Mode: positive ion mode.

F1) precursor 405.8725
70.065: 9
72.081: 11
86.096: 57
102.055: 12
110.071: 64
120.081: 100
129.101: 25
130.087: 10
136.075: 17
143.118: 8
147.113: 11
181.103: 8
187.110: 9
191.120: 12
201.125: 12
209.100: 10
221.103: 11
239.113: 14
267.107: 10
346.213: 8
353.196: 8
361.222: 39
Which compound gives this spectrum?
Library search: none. Formula: undetermined. By mass alone: 143.118 C7H15N2O+, 120.081 C8H10N+, 110.071 C5H8N3+, 102.055 C4H8NO2+, 86.096 C5H12N+, 72.081 C4H10N+, 70.065 C4H8N+. Often a marker: 120.081 (phenylalanine immonium), 110.071 (histidine immonium), 86.096 (leucine or isoleucine immonium); isomers are possible. Observed at 167 s.

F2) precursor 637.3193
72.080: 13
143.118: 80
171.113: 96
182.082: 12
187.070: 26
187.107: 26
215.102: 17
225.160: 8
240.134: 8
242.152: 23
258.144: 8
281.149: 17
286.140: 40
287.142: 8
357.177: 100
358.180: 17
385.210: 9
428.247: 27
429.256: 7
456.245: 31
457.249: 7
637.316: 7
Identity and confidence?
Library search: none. Formula: undetermined. By mass alone: 171.113 C8H15N2O2+, 143.118 C7H15N2O+. Observed at 169 s.

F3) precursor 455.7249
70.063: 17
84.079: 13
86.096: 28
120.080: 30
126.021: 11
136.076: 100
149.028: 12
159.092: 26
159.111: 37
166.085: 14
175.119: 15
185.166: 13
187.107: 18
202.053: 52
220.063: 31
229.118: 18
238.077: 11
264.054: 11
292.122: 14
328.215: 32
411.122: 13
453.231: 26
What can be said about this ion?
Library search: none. Formula: undetermined. By mass alone: 159.092 C10H11N2+, 136.076 C8H10NO+, 120.080 C8H10N+, 86.096 C5H12N+. Often a marker: 159.092 (tryptophan immonium), 136.076 (tyrosine immonium), 120.080 (phenylalanine immonium); isomers are possible. Observed at 176 s.

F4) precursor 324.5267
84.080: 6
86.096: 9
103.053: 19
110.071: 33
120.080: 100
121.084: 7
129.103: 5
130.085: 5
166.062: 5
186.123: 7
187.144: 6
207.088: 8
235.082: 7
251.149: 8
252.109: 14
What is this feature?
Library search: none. Formula: undetermined. By mass alone: 120.080 C8H10N+, 110.071 C5H8N3+, 86.096 C5H12N+. Often a marker: 120.080 (phenylalanine immonium), 110.071 (histidine immonium); isomers are possible. Observed at 179 s.

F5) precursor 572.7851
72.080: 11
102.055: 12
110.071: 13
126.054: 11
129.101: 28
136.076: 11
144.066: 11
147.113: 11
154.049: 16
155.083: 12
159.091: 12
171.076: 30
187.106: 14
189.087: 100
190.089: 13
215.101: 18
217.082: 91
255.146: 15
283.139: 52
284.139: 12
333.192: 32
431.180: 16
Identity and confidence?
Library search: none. Formula: undetermined. By mass alone: 159.091 C10H11N2+, 147.113 C6H15N2O2+, 144.066 C6H10NO3+, 136.076 C8H10NO+, 110.071 C5H8N3+, 102.055 C4H8NO2+, 72.080 C4H10N+. Observed at 184 s.

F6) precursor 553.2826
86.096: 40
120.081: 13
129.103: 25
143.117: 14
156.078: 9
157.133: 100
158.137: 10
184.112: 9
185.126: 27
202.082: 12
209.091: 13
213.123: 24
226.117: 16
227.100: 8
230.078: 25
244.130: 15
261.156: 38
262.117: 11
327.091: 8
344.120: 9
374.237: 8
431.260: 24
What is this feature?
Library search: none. Formula: undetermined. By mass alone: 129.103 C6H13N2O+, 120.081 C8H10N+, 86.096 C5H12N+. Often a marker: 86.096 (leucine or isoleucine immonium); isomers are possible. Observed at 184 s.

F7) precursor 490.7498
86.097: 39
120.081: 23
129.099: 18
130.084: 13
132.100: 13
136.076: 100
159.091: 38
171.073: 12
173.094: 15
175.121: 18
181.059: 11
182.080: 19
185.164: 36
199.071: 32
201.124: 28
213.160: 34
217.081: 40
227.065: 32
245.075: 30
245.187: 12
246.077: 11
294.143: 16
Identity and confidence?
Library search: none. Formula: undetermined. By mass alone: 159.091 C10H11N2+, 136.076 C8H10NO+, 120.081 C8H10N+, 86.097 C5H12N+. Often a marker: 159.091 (tryptophan immonium), 136.076 (tyrosine immonium), 120.081 (phenylalanine immonium); isomers are possible. Observed at 184 s.

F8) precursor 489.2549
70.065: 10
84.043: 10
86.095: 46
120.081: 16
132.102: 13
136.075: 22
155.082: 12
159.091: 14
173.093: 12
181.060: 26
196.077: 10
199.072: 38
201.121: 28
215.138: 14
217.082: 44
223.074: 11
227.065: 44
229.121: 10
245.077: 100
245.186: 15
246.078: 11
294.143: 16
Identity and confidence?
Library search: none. Formula: undetermined. By mass alone: 159.091 C10H11N2+, 155.082 C7H11N2O2+, 136.075 C8H10NO+, 132.102 C6H14NO2+, 70.065 C4H8N+. Often a marker: 136.075 (tyrosine immonium); isomers are possible. Observed at 186 s.

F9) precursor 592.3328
86.096: 15 C5H12N+
120.080: 23 C8H10N+
136.077: 11 C8H10NO+
143.116: 7
157.097: 17 C7H13N2O2+
173.093: 11 C7H13N2O3+
173.130: 10
182.079: 13
185.093: 23 C8H13N2O3+
199.180: 23 C11H23N2O+
201.090: 11 C11H11N3O+•
201.125: 10
215.139: 7 C10H19N2O3+
217.092: 7
227.175: 12 C12H23N2O2+
230.111: 7
235.108: 16 C12H15N2O3+
263.101: 39 C11H13N5O3+•
279.135: 100
280.139: 17
334.143: 17
366.163: 26 C12H24N5O8+
Identity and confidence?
C29H46N5O8+; most likely C29H45N5O8 as [M+H]+. No structure assigned. Likely class: Polypeptides. This scan alone may not settle the call. Estimated probability 0.84. Observed at 193 s.

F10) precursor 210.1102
77.038: 12 C6H5+
91.054: 15 C7H7+
93.069: 13 C7H9+
95.048: 7 C6H7O+
103.054: 35 C8H7+
105.042: 4
121.065: 100 C8H9O+
122.069: 14
138.091: 4 C8H12NO+
What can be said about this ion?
C9H17NNaO3+; most likely C9H17NO3 as [M+Na]+. No structure assigned. Likely class: Carboxylic acids and derivatives. Another ion of the same compound would help confirm this. Estimated probability 0.90. Observed at 193 s.

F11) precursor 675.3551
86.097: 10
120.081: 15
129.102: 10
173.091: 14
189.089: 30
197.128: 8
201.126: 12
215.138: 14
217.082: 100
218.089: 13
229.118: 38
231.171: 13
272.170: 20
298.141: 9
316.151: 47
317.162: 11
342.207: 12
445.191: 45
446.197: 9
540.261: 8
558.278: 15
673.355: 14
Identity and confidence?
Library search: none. Formula: undetermined. By mass alone: 129.102 C6H13N2O+, 120.081 C8H10N+, 86.097 C5H12N+. Observed at 194 s.

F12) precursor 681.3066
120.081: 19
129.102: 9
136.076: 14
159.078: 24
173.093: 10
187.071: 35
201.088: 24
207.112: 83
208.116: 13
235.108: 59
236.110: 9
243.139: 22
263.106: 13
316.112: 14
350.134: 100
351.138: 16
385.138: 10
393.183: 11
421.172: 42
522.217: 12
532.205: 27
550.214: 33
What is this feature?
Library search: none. Formula: undetermined. By mass alone: 136.076 C8H10NO+, 120.081 C8H10N+. Often a marker: 120.081 (phenylalanine immonium); isomers are possible. Observed at 196 s.

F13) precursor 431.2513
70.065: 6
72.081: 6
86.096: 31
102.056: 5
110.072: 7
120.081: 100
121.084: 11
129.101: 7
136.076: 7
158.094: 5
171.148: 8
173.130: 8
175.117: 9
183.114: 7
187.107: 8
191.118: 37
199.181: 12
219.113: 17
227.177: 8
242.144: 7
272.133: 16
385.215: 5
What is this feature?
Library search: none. Formula: undetermined. By mass alone: 136.076 C8H10NO+, 120.081 C8H10N+, 86.096 C5H12N+, 72.081 C4H10N+, 70.065 C4H8N+. Often a marker: 120.081 (phenylalanine immonium), 86.096 (leucine or isoleucine immonium); isomers are possible. Observed at 197 s.

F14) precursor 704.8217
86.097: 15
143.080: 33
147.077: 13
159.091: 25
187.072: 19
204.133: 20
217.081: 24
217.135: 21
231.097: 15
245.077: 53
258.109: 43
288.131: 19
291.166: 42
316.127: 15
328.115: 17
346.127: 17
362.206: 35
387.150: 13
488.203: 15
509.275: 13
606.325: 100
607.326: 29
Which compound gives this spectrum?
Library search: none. Formula: undetermined. By mass alone: 86.097 C5H12N+. Observed at 201 s.

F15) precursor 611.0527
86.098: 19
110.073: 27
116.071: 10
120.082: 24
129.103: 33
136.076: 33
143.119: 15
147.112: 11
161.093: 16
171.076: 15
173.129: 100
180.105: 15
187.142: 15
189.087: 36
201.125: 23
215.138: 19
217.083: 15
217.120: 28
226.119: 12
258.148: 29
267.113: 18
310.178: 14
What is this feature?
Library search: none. Formula: undetermined. By mass alone: 173.129 C8H17N2O2+, 171.076 C7H11N2O3+, 147.112 C6H15N2O2+, 136.076 C8H10NO+, 129.103 C6H13N2O+, 116.071 C5H10NO2+. Often a marker: 136.076 (tyrosine immonium); isomers are possible. Observed at 211 s.

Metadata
Source: Acinonyx jubatus
Instrument: maXis
Extract: 50% methanol
Method: C18 UHPLC, maXis Q-TOF, positive mode
Treatment: diet transition phase 3
Material: feces
Dataset: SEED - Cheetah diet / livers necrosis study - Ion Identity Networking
Keywords: cheetah, liver, diet, food, fecal
